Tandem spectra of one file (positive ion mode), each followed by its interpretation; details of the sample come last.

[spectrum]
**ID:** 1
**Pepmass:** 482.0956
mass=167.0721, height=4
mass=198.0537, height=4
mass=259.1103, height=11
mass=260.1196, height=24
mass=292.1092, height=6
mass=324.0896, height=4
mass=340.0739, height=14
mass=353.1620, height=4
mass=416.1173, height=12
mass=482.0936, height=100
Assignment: [M+H]+ of C22H19N5O4S2; best candidate, uncertain: O=S(=O)(Nc1ccccn1)c1ccc(Nc2ccc(S(=O)(=O)Nc3ccccn3)cc2)cc1. A better scan would help confirm this. (p = 0.68). Observed at 3.3 min.
Annotated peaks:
- m/z 324.0896 C16H14N5OS+
- m/z 340.0739 C17H14N3O3S+
- m/z 416.1173 C22H18N5O2S+
- m/z 482.0936 precursor
Structure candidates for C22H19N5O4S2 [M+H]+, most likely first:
- O=S(=O)(Nc1ccccn1)c1ccc(Nc2ccc(S(=O)(=O)Nc3ccccn3)cc2)cc1 0.68
- other 0.32

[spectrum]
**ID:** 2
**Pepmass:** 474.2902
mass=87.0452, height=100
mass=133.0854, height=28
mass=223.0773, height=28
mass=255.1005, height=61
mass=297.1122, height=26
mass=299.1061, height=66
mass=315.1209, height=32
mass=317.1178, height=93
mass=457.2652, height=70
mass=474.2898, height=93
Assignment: Ion formula probably C20H44NO11+. A better scan would help confirm this. Observed at 3.1 min.

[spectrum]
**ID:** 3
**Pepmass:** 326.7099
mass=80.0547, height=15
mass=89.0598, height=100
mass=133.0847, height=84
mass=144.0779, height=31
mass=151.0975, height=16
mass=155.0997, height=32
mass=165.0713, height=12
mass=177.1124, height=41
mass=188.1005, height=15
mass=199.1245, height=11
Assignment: Fragments with one fitting formula: 89.0598 C4H9O2+. Observed at 3.1 min.

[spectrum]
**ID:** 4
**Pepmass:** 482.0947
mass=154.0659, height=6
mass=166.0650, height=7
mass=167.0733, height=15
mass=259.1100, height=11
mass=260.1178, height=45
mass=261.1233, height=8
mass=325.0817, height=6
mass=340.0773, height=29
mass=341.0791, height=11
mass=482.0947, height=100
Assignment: [M+H]+ of C22H19N5O4S2; best candidate, uncertain: O=S(=O)(Nc1ccccn1)c1ccc(Nc2ccc(S(=O)(=O)Nc3ccccn3)cc2)cc1. Observed at 3.3 min.

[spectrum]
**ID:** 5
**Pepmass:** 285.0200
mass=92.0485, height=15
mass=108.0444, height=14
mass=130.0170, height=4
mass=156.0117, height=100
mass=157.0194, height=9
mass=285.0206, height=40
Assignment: [M+H]+ of C10H9ClN4O2S, probably Sulfachloropyridazine, Nc1ccc(S(=O)(=O)Nc2ccc(Cl)nn2)cc1. Likely class: Benzene and substituted derivatives. (p = 0.90). Observed at 2.9 min.
Annotated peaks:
- m/z 92.0485 C6H6N+
- m/z 108.0444 C6H6NO+
- m/z 130.0170 C4H5ClN3+
- m/z 156.0117 C6H6NO2S+
- m/z 285.0206 precursor
Structure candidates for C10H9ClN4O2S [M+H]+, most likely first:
- Sulfachloropyridazine, Nc1ccc(S(=O)(=O)Nc2ccc(Cl)nn2)cc1 0.90
- Sulfaclozine, Nc1ccc(S(=O)(=O)Nc2cncc(Cl)n2)cc1 0.04
- other 0.06

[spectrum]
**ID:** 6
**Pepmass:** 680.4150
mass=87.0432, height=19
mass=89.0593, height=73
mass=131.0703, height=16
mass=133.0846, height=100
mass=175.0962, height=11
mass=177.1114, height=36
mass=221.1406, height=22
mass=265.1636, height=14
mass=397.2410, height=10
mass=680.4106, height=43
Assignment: Fragments with one fitting formula: 131.0703 C6H11O3+, 89.0593 C4H9O2+, 87.0432 C4H7O2+. Observed at 3.2 min.

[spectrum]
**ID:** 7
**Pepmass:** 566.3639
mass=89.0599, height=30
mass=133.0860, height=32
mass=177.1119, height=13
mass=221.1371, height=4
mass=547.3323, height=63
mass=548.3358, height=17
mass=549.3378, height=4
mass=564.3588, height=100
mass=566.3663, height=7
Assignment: Fragments with one fitting formula: 133.0860 C6H13O3+, 89.0599 C4H9O2+. Observed at 3.0 min.

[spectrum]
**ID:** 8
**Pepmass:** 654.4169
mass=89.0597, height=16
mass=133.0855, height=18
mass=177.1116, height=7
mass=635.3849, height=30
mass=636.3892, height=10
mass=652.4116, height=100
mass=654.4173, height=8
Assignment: [M+NH4]+ of C28H58O15; best candidate, uncertain: HO-PEG14-OH, OCCOCCOCCOCCOCCOCCOCCOCCOCCOCCOCCOCCOCCOCCO. What was isolated is the M+2 isotope of that ion. (p = 0.62). Observed at 3.1 min.

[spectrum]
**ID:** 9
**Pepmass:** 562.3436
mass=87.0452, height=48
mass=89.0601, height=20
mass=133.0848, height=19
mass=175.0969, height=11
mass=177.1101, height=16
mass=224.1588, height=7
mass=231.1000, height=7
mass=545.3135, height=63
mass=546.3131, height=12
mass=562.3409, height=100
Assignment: Ion formula probably C24H52NO13+. A better scan would help confirm this. (p = 0.86). Observed at 3.3 min.
Annotated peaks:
- m/z 89.0601 C4H9O2+
- m/z 133.0848 C6H13O3+
- m/z 175.0969 C8H15O4+
- m/z 231.1000 C14H15O3+
- m/z 545.3135 C24H49O13+
- m/z 546.3131 C23H48NO13+
- m/z 562.3409 precursor

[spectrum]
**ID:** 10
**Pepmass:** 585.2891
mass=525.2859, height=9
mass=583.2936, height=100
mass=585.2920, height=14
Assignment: Ion formula probably C24H50KO13+. This ion alone may not settle the call. Some main peaks are unassigned, so the spectrum may be mixed. Observed at 3.0 min.

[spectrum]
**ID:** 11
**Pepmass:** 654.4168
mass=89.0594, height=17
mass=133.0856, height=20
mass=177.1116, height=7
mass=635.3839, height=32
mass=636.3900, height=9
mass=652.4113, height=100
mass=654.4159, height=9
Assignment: [M+NH4]+ of C28H58O15; best candidate, uncertain: HO-PEG14-OH, OCCOCCOCCOCCOCCOCCOCCOCCOCCOCCOCCOCCOCCOCCO. What was isolated is the M+2 isotope of that ion. (p = 0.69). Observed at 3.1 min.

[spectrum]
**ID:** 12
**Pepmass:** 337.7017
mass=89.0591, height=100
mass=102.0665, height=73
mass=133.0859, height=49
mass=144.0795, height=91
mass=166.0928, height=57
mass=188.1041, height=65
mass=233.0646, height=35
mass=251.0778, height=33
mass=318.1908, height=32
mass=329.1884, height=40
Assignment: Fragments with one fitting formula: 133.0859 C6H13O3+, 89.0591 C4H9O2+. Observed at 3.2 min.

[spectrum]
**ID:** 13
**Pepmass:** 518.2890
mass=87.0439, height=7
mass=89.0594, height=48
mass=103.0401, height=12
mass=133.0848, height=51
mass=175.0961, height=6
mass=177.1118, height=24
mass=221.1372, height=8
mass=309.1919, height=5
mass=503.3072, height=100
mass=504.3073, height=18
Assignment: Fragments with one fitting formula: 89.0594 C4H9O2+, 87.0439 C4H7O2+. Observed at 3.0 min.

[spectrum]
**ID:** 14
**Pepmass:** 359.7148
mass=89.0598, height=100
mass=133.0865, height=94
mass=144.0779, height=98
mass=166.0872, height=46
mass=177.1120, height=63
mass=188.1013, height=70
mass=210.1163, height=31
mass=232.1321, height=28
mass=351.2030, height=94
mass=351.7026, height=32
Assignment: Fragments with one fitting formula: 133.0865 C6H13O3+, 89.0598 C4H9O2+. Observed at 3.2 min.

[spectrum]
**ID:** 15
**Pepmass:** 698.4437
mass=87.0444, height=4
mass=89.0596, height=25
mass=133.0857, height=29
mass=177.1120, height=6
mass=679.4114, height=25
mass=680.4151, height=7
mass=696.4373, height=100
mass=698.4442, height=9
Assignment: [M+NH4]+ of C30H62O16; best candidate, uncertain: HO-PEG15-OH, OCCOCCOCCOCCOCCOCCOCCOCCOCCOCCOCCOCCOCCOCCOCCO. What was isolated is the M+2 isotope of that ion. (p = 0.55). Observed at 3.2 min.

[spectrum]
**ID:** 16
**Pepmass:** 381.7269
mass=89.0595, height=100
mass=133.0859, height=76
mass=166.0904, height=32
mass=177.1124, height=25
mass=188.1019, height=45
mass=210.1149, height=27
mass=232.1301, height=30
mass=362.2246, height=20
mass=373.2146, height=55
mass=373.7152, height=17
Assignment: Fragments with one fitting formula: 133.0859 C6H13O3+, 89.0595 C4H9O2+. Observed at 3.3 min.

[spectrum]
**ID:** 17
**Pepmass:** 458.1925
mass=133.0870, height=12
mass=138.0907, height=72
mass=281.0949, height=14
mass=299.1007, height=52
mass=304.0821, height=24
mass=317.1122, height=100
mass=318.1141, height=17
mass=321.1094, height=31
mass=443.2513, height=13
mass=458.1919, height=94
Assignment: Ion formula probably C23H28N3O7+. (p = 0.82). Observed at 3.0 min.
Annotated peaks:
- m/z 138.0907 C8H12NO+
- m/z 281.0949 C21H13O+
- m/z 299.1007 C16H15N2O4+
- m/z 304.0821 C15H14NO6+
- m/z 317.1122 C16H17N2O5+
- m/z 458.1919 precursor

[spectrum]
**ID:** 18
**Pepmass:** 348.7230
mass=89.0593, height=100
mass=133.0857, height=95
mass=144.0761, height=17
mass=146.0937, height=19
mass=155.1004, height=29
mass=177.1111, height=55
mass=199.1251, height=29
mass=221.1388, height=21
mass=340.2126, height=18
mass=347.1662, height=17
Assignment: Fragments with one fitting formula: 144.0761 C5H10N3O2+, 89.0593 C4H9O2+. Observed at 3.2 min.

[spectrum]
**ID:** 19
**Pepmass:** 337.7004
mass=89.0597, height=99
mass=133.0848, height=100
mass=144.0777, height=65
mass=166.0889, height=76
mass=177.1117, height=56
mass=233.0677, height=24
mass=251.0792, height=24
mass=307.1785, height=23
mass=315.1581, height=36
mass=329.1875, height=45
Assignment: Fragments with one fitting formula: 89.0597 C4H9O2+. Observed at 3.1 min.

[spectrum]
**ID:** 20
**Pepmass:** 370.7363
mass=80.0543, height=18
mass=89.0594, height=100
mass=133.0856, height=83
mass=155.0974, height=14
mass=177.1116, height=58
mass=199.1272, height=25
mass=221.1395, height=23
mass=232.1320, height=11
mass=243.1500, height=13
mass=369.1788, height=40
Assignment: Fragments with one fitting formula: 89.0594 C4H9O2+. Observed at 3.2 min.

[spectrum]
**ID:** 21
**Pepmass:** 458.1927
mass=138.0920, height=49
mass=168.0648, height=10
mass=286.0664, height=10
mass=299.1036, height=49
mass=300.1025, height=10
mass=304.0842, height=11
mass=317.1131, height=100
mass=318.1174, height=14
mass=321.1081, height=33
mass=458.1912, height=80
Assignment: Ion formula probably C23H28N3O7+. (p = 0.82). Observed at 3.0 min.
Annotated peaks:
- m/z 138.0920 C8H12NO+
- m/z 168.0648 C8H10NO3+
- m/z 286.0664 C10H12N3O7+
- m/z 299.1036 C16H15N2O4+
- m/z 300.1025 C20H14NO2+
- m/z 317.1131 C16H17N2O5+
- m/z 321.1081 C15H17N2O6+
- m/z 458.1912 precursor

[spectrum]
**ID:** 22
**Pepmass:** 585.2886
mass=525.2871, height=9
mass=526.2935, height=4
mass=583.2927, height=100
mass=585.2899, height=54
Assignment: Ion formula probably C24H50KO13+. This ion alone may not settle the call. Some main peaks are unassigned, so the spectrum may be mixed. Observed at 3.0 min.

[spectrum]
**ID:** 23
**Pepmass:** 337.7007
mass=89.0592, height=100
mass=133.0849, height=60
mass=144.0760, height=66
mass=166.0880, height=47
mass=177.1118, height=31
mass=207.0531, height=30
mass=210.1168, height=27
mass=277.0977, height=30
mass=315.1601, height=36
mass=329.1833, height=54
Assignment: Fragments with one fitting formula: 89.0592 C4H9O2+. Observed at 3.1 min.

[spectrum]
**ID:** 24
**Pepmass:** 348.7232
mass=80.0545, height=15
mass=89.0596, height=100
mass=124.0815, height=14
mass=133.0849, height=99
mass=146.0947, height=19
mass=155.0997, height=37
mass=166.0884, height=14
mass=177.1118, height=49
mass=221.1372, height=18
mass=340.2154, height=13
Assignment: Fragments with one fitting formula: 89.0596 C4H9O2+. Observed at 3.2 min.

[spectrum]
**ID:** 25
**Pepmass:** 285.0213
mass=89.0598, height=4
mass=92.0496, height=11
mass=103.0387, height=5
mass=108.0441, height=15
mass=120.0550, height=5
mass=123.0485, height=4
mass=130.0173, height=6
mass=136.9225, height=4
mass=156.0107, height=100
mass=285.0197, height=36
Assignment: [M+H]+ of C10H9ClN4O2S, probably Sulfachloropyridazine, Nc1ccc(S(=O)(=O)Nc2ccc(Cl)nn2)cc1. Likely class: Benzene and substituted derivatives. (p = 0.86). Observed at 3.0 min.
Annotated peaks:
- m/z 92.0496 C6H6N+
- m/z 108.0441 C6H6NO+
- m/z 120.0550 C6H6N3+
- m/z 130.0173 C4H5ClN3+
- m/z 156.0107 C6H6NO2S+
- m/z 285.0197 precursor
Structure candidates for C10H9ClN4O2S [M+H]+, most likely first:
- Sulfachloropyridazine, Nc1ccc(S(=O)(=O)Nc2ccc(Cl)nn2)cc1 0.86
- Sulfaclozine, Nc1ccc(S(=O)(=O)Nc2cncc(Cl)n2)cc1 0.04
- other 0.10

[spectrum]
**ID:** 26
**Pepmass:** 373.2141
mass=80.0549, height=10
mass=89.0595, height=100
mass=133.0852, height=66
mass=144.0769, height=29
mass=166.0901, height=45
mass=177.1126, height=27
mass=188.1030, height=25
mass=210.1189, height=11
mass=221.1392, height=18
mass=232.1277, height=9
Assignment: Probably not a sample metabolite as such: magnesium adduct ion, MgC11H33N4O8+. (p = 0.58). Observed at 3.2 min.

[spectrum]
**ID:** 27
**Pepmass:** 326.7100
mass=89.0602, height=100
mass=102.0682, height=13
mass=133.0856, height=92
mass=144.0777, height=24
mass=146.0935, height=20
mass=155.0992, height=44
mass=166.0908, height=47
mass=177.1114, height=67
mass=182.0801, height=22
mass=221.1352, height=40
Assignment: Fragments with one fitting formula: 89.0602 C4H9O2+. Observed at 3.1 min.

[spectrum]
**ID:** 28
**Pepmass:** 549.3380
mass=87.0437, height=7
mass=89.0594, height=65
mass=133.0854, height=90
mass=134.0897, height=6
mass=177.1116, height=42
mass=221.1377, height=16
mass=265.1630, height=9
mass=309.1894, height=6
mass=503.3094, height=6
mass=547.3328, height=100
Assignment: Fragments with one fitting formula: 89.0594 C4H9O2+, 87.0437 C4H7O2+. Observed at 3.0 min.

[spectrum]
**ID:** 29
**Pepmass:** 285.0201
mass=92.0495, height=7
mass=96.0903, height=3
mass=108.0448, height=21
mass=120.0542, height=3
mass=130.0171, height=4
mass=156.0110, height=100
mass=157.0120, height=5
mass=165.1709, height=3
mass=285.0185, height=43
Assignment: [M+H]+ of C10H9ClN4O2S, probably Sulfachloropyridazine, Nc1ccc(S(=O)(=O)Nc2ccc(Cl)nn2)cc1. (p = 0.89). Observed at 2.9 min.
Annotated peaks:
- m/z 92.0495 C6H6N+
- m/z 108.0448 C6H6NO+
- m/z 156.0110 C6H6NO2S+
- m/z 285.0185 precursor
Structure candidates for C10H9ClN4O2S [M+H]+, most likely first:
- Sulfachloropyridazine, Nc1ccc(S(=O)(=O)Nc2ccc(Cl)nn2)cc1 0.89
- Sulfaclozine, Nc1ccc(S(=O)(=O)Nc2cncc(Cl)n2)cc1 0.04
- other 0.07

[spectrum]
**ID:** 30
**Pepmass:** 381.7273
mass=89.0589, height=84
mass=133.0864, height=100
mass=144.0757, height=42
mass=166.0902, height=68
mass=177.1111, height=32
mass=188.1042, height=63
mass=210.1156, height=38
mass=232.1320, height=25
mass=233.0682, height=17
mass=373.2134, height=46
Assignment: Fragments with one fitting formula: 144.0757 C5H10N3O2+, 133.0864 C6H13O3+, 89.0589 C4H9O2+. Observed at 3.2 min.

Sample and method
Species: Homo sapiens
Acquired on: maXis impact HD
Sample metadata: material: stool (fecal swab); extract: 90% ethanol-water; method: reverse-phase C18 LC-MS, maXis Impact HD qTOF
Study: American Gut Phase 1 - Metabolomics
